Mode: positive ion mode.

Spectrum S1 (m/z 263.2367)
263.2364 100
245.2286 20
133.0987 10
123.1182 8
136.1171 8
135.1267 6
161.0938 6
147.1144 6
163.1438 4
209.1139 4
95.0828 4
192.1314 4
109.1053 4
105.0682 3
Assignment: The ion is C18H31O+. This scan alone may not settle the call. tR 11.7 min.

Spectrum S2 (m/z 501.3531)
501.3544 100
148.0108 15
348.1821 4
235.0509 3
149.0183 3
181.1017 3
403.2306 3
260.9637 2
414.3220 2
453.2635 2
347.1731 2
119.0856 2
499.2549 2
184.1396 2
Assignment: The ion is C29H50NaO5+. This ion alone may not settle the call. tR 11.8 min.

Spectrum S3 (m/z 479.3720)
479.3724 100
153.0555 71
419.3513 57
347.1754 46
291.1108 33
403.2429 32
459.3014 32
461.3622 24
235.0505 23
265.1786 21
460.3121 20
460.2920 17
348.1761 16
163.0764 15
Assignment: Best ion formula, uncertain: C29H51O5+. This scan alone may not settle the call. tR 11.8 min.

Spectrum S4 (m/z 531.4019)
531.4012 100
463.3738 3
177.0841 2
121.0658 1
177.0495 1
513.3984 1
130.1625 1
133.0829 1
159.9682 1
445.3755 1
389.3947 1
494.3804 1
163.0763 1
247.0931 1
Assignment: Best ion formula, uncertain: C31H56NaO5+. This ion alone may not settle the call. tR 11.8 min.

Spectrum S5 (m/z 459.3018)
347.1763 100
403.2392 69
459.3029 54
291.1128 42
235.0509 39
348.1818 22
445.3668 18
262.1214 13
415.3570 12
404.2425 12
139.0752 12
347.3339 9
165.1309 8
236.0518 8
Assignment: Likely formula C28H43O3P ([M+H]+, ion C28H44O3P+). Likely class: Benzene and substituted derivatives. This scan alone may not settle the call. Estimated probability 0.85. tR 11.9 min.
Peak assignments: 235.0509: C12H12O3P+; 291.1128: C16H20O3P+; 347.1763: C20H28O3P+; 403.2392: C24H36O3P+ loss of C4H8; 459.3029: C28H44O3P+ (precursor)
Structure candidates for C28H43O3P [M+H]+, most likely first: bis(2,4-ditert-butylphenyl) hydrogen phosphite, CC(C)(C)c1ccc(OP(O)Oc2ccc(C(C)(C)C)cc2C(C)(C)C)c(C(C)(C)C)c1 0.44; bis(3,5-ditert-butylphenyl) hydrogen phosphite, CC(C)(C)c1cc(OP(O)Oc2cc(C(C)(C)C)cc(C(C)(C)C)c2)cc(C(C)(C)C)c1 0.03; bis(3,4-ditert-butylphenyl) hydrogen phosphite, CC(C)(C)c1ccc(OP(O)Oc2ccc(C(C)(C)C)c(C(C)(C)C)c2)cc1C(C)(C)C 0.03; not listed 0.50

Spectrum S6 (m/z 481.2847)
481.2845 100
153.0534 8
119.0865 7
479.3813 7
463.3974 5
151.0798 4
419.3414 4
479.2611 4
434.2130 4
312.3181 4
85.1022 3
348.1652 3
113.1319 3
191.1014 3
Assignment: Best ion formula, uncertain: C28H43NaO3P+. This ion alone may not settle the call. tR 11.9 min.

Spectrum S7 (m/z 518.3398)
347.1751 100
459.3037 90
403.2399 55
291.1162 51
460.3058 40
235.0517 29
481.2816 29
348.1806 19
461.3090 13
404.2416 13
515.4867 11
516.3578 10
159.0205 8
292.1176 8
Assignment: Best ion formula, uncertain: C30H49NO4P+. tR 11.9 min.

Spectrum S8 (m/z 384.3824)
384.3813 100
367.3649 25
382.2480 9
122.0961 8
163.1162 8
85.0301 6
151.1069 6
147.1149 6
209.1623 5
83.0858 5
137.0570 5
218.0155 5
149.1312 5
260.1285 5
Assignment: Best ion formula, uncertain: C24H50NO2+. tR 11.9 min.

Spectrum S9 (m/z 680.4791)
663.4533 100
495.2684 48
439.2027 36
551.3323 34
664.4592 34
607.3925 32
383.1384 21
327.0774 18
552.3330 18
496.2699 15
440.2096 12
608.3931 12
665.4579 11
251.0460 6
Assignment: [M+NH4]+ of C42H63O4P; best candidate, uncertain: Tris(2,4-di-tert-butylphenyl)phosphate, CC(C)(C)c1ccc(OP(=O)(Oc2ccc(C(C)(C)C)cc2C(C)(C)C)Oc2ccc(C(C)(C)C)cc2C(C)(C)C)c(C(C)(C)C)c1. Likely class: Organic phosphoric acids and derivatives. Estimated probability 0.52. tR 11.9 min.
Peak assignments: 251.0460: C12H12O4P+; 327.0774: C18H16O4P+; 383.1384: C22H24O4P+; 439.2027: C26H32O4P+; 440.2096: C26H33O4P+•; 552.3330: C34H49O4P+•; 663.4533: C42H64O4P+ loss of NH3
Structure candidates for C42H63O4P [M+NH4]+, most likely first: Tris(2,4-di-tert-butylphenyl)phosphate, CC(C)(C)c1ccc(OP(=O)(Oc2ccc(C(C)(C)C)cc2C(C)(C)C)Oc2ccc(C(C)(C)C)cc2C(C)(C)C)c(C(C)(C)C)c1 0.52; not listed 0.48

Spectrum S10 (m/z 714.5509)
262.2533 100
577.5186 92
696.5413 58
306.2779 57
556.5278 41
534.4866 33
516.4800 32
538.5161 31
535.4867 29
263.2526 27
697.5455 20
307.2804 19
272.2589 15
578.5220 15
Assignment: The ion is C40H76NO9+. Likely class: Sphingolipids. Estimated probability 0.98. tR 12.0 min.
Peak assignments: 306.2779: C20H36NO+; 534.4866: C34H64NO3+; 535.4867: C38H63O+; 538.5161: C34H68NO3+; 556.5278: C34H70NO4+; 577.5186: C37H69O4+

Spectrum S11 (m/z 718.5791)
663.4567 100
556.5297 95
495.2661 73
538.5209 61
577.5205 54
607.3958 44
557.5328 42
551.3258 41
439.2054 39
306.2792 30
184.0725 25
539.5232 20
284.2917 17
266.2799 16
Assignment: Best ion formula, uncertain: C40H80NO9+. tR 12.0 min.

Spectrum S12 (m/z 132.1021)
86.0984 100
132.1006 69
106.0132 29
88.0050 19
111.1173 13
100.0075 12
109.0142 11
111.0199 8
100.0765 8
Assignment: The ion is C6H14NO2+. This scan alone may not settle the call. tR 12.0 min.

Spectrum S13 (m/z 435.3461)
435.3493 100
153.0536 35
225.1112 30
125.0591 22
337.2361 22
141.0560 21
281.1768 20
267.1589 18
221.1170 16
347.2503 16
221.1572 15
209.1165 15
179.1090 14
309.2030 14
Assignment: Small ions: 125.0591 C7H9O2+. tR 12.0 min.

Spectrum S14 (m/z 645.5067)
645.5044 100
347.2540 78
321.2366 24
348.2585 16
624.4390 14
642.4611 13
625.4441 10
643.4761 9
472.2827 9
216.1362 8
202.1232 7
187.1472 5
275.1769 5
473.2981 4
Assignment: Best ion formula, uncertain: C38H70NaO6+. tR 12.0 min.

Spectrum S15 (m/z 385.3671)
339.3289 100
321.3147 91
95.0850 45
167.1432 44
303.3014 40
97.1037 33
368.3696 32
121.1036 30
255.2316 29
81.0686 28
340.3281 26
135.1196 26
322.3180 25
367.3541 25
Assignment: Best ion formula, uncertain: C24H49O3+. tR 12.1 min.

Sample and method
Organism: Mus musculus
MS platform: maXis
Study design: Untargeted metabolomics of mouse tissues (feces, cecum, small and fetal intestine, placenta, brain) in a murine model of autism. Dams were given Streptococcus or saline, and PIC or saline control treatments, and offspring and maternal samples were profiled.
Study: CalTech murine model autism study
Tags: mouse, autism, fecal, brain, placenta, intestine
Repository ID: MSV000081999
